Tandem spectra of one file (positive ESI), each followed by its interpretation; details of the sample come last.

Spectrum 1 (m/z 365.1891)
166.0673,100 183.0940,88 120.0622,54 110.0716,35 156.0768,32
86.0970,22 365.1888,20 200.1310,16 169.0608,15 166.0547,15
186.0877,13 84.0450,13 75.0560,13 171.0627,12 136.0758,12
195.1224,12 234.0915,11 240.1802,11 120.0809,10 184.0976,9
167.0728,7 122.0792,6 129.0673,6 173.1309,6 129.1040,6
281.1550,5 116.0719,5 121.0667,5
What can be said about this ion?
Small ions: 169.0608 C7H9N2O3+, 156.0768 C6H10N3O2+, 136.0758 C8H10NO+, 120.0809 C8H10N+, 86.0970 C5H12N+, 84.0450 C4H6NO+, 75.0560 C2H7N2O+. Commonly read as 86.0970 (leucine or isoleucine immonium), though other structures fit. Retention 0.5 min.

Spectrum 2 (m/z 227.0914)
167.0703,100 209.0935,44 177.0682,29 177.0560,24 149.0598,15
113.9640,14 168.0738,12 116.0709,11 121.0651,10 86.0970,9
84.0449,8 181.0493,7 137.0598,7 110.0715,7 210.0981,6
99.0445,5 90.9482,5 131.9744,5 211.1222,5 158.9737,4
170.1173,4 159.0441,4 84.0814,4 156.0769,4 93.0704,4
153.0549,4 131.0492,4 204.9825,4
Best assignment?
C11H15O5+; most likely C11H14O5 as [M+H]+. No structure assigned. Retention 0.5 min.

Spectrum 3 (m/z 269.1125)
127.0868,100(C6H11N2O+ (loss of C6H6O4)) 182.0813,90(C9H12NO3+ (loss of C3H5NO2)) 110.0716,66 136.0758,57(C8H10NO+ (loss of C4H7NO4)) 155.0815,55(C7H11N2O2+ (loss of C5H6O3))
165.0547,51(C9H9O3+ (loss of C3H8N2O2)) 269.1136,40(C12H17N2O5+ precursor) 223.1076,33(C11H15N2O3+ (loss of CH2O2)) 173.0120,30 191.0229,27
156.0765,24 86.0970,19(C5H12N+ (loss of C7H5NO5)) 251.1020,18(C12H15N2O4+ (loss of H2O)) 225.1339,16 120.0621,15
120.0811,14(C8H10N+ (loss of C4H7NO5)) 121.0845,14 178.0696,13 116.0709,12(C5H10NO2+ (loss of C7H7NO3)) 242.1976,11
121.0401,11(C6H5N2O+ (loss of C6H12O4)) 183.0846,11 84.0450,10(C4H6NO+ (loss of C8H11NO4)) 136.0640,9 152.0318,9
253.1228,9 157.1087,9 84.0815,9(C5H10N+ (loss of C7H7NO5))
Best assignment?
Tentatively Ser-Tyr, NC(CO)C(=O)NC(Cc1ccc(O)cc1)C(=O)O or a related isomer (C12H16N2O5, [M+H]+). (p = 0.62). Retention 0.5 min.
Structure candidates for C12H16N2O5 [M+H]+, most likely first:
  Ser-Tyr, NC(CO)C(=O)NC(Cc1ccc(O)cc1)C(=O)O, p=0.30
  none of these, p=0.70

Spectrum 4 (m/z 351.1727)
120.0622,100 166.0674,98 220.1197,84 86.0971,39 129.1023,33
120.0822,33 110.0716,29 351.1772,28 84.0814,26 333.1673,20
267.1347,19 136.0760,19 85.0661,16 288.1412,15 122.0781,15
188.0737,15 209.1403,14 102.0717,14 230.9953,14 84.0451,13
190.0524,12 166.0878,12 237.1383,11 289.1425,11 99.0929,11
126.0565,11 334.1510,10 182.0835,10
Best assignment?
Small ions: 136.0760 C8H10NO+, 129.1023 C6H13N2O+, 86.0971 C5H12N+, 84.0814 C5H10N+, 84.0451 C4H6NO+. Commonly read as 136.0760 (tyrosine immonium), 86.0971 (leucine or isoleucine immonium), 84.0814 (lysine or pipecolate immonium), though other structures fit. Retention 0.5 min.

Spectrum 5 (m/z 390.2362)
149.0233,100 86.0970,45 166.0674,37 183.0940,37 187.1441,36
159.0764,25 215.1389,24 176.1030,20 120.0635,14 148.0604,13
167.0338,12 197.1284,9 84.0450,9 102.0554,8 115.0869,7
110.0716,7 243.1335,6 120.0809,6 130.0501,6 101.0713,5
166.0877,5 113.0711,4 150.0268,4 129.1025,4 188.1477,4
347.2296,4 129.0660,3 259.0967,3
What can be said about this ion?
Small ions: 159.0764 C6H11N2O3+, 130.0501 C5H8NO3+, 120.0809 C8H10N+, 115.0869 C5H11N2O+, 102.0554 C4H8NO2+, 101.0713 C4H9N2O+, 86.0970 C5H12N+, 84.0450 C4H6NO+. Commonly read as 86.0970 (leucine or isoleucine immonium), though other structures fit. Retention 0.6 min.

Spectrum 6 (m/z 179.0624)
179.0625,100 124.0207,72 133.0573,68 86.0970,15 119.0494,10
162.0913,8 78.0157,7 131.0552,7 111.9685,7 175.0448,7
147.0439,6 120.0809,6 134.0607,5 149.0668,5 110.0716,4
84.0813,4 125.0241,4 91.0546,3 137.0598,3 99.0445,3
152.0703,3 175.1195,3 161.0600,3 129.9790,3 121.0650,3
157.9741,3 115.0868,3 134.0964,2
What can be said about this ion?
Mass differences fit CH2O2 to 133.0573. Small ions: 120.0809 C8H10N+. Retention 0.6 min.

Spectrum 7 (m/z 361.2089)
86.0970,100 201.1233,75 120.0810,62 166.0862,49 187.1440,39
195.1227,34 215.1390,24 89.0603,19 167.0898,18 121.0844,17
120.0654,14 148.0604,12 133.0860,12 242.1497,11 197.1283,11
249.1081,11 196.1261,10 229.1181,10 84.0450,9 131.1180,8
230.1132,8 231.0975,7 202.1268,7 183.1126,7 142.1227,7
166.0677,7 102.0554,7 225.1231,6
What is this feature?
Ranked ion formulas (unconfirmed): C15H29N4O6+ (score 0.56, explains 97%). The first would be C15H28N4O6 as [M+H]+. If C15H29N4O6+: fragments: 249.1081 C9H17N2O6+, 242.1497 C11H20N3O3+, 231.0975 C9H15N2O5+, 230.1132 C9H16N3O4+, 229.1181 C10H17N2O4+, 225.1231 C11H17N2O3+, 215.1390 C10H19N2O3+, 201.1233 C9H17N2O3+, 197.1283 C10H17N2O2+, 195.1227 C8H19O5+, 187.1440 C9H19N2O2+, 183.1126 C9H15N2O2+, 166.0862 C9H12NO2+, 148.0604 C5H10NO4+, 142.1227 C8H16NO+, 131.1180 C6H15N2O+, 120.0810 C8H10N+, 120.0654 C4H10NO3+, 102.0554 C4H8NO2+, 89.0603 C4H9O2+, 86.0970 C5H12N+, 84.0450 C4H6NO+. Retention 0.6 min.

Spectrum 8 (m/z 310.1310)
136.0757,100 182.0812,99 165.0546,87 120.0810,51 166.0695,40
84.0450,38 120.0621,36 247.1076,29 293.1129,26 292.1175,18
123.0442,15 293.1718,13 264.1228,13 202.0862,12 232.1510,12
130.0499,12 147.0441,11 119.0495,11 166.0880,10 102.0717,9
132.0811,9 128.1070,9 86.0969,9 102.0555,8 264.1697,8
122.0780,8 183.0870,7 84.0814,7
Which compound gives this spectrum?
Small ions: 132.0811 C9H10N+, 130.0499 C5H8NO3+, 123.0442 C7H7O2+, 120.0810 C8H10N+, 102.0555 C4H8NO2+, 86.0969 C5H12N+, 84.0814 C5H10N+, 84.0450 C4H6NO+. Commonly read as 120.0810 (phenylalanine immonium), 84.0450 (glutamate or glutamine fragment), though other structures fit. Ranked ion formulas (unconfirmed): C12H24NO6S+ (score 0.14, explains 64%). Retention 0.6 min.

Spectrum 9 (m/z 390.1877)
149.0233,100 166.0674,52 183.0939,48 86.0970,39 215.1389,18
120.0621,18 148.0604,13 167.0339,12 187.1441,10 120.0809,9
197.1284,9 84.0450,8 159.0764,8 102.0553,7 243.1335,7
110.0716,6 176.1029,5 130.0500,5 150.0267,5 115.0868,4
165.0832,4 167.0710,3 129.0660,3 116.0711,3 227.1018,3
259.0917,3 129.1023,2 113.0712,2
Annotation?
Small ions: 159.0764 C6H11N2O3+, 130.0500 C5H8NO3+, 120.0809 C8H10N+, 102.0553 C4H8NO2+, 86.0970 C5H12N+, 84.0450 C4H6NO+. Commonly read as 86.0970 (leucine or isoleucine immonium), though other structures fit. Retention 0.6 min.

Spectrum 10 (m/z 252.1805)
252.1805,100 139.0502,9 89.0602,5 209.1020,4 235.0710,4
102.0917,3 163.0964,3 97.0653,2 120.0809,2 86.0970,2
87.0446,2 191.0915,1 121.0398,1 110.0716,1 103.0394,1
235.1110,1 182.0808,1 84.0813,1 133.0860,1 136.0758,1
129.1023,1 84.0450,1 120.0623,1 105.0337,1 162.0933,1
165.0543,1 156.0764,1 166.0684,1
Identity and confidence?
Ion formula probably C11H26NO5+. This ion alone may not settle the call. Retention 0.6 min.

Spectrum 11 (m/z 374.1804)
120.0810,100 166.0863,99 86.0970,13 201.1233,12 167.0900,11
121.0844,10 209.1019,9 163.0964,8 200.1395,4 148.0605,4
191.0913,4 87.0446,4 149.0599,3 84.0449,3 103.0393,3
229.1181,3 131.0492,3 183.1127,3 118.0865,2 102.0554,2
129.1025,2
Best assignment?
Small ions: 120.0810 C8H10N+, 86.0970 C5H12N+. Commonly read as 120.0810 (phenylalanine immonium), though other structures fit. Retention 0.6 min.

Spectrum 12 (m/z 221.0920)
175.0866,100(C10H11N2O+ (loss of CH2O2)) 158.0600,32(C10H8NO+ (loss of CH5NO2)) 221.0921,28(C11H13N2O3+ precursor) 130.0652,16(C9H8N+ (loss of C2H5NO3)) 176.0902,13
176.1180,11 95.0608,9(C5H7N2+ (loss of C6H6O3)) 157.0760,8(C10H9N2+ (loss of CH2O2 + H2O)) 132.0445,7(C8H6NO+ (loss of C3H7NO2)) 177.1217,5
159.0636,4 94.0656,4(C6H8N+ (loss of C5H5NO3)) 204.0654,4 86.0970,3 133.1055,3
90.0555,3 82.0657,2 174.1323,2
Which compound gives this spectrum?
Tentatively Oxindolylalanine, NC(CC1C(=O)Nc2ccccc21)C(=O)O (C11H12N2O3, [M+H]+). (p = 0.62). Retention 0.6 min.
Structure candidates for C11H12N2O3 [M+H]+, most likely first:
  Oxindolylalanine, NC(CC1C(=O)Nc2ccccc21)C(=O)O, p=0.62
  O=C(O)C1CC2c3ccccc3NOC2N1, p=0.04
  2-(3-amino-2-oxo-3,4-dihydro-1H-quinolin-4-yl)acetic acid, NC1C(=O)Nc2ccccc2C1CC(=O)O, p=0.04
  O=C(O)C1CC2(O)c3ccccc3NC2N1, p=0.03
  none of these, p=0.27

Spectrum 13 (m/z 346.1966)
86.0970,100(C5H12N+) 185.1648,47(C10H21N2O+ (loss of C5H7NO5)) 213.1598,18(C11H21N2O2+ (loss of C4H7NO4)) 140.0683,17 201.1233,15(C9H17N2O3+ (loss of C6H11NO3))
173.1284,11(C8H17N2O2+ (loss of C7H11NO4)) 120.0637,9 166.0676,8 143.1177,7(C7H15N2O+) 186.1684,7
159.0764,5(C6H11N2O3+ (loss of C9H17NO3)) 129.1025,5(C6H13N2O+) 247.1285,5(C10H19N2O5+ (loss of C5H9NO)) 84.0449,4(C4H6NO+) 110.0716,4(C5H8N3+)
87.1004,4 233.1169,4 214.1632,4 219.1345,3 116.0723,3
303.1135,3 229.1212,3 84.0821,3 122.0791,3 102.0565,3
144.0673,3 88.0406,3 148.0623,3
What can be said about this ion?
C15H28N3O6+; most likely C15H27N3O6 as [M+H]+. No structure assigned. (p = 0.79). Retention 0.6 min.
Structure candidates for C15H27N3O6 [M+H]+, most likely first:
  Ile-Asp-Val, CCC(C)C(N)C(=O)NC(CC(=O)O)C(=O)NC(C(=O)O)C(C)C, p=0.14
  Leu-Asp-Val, CC(C)CC(N)C(=O)NC(CC(=O)O)C(=O)NC(C(=O)O)C(C)C, p=0.11
  Leu-Val-Asp, CC(C)CC(N)C(=O)NC(C(=O)NC(CC(=O)O)C(=O)O)C(C)C, p=0.07
  Ile-Val-Asp, CCC(C)C(N)C(=O)NC(C(=O)NC(CC(=O)O)C(=O)O)C(C)C, p=0.06
  Val-Ile-Asp, CCC(C)C(NC(=O)C(N)C(C)C)C(=O)NC(CC(=O)O)C(=O)O, p=0.04
  none of these, p=0.58

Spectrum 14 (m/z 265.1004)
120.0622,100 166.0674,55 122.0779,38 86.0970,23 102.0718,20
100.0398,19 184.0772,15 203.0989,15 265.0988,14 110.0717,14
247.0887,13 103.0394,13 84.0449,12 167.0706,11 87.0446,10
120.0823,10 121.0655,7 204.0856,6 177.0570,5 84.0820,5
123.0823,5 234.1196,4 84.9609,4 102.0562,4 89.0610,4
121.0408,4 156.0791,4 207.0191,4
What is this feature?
Small ions: 100.0398 C4H6NO2+, 87.0446 C4H7O2+, 86.0970 C5H12N+, 84.0449 C4H6NO+. Commonly read as 86.0970 (leucine or isoleucine immonium), though other structures fit. Retention 0.6 min.

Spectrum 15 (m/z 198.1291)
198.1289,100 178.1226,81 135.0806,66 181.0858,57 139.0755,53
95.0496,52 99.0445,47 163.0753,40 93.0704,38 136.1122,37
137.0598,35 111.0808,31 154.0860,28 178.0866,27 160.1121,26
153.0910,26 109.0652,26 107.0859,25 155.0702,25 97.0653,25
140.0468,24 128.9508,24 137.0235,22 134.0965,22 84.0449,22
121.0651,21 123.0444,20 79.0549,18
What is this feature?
Mass differences fit HF to 178.1226. Small ions: 93.0704 C7H9+, 79.0549 C6H7+. Retention 0.6 min.

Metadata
Study organism: Homo sapiens
Instrument: Q Exactive
Preparation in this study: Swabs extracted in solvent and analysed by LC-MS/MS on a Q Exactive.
Sample metadata: material: car surface swab; area: driver
Title: MS Group 3 through 3
Keywords: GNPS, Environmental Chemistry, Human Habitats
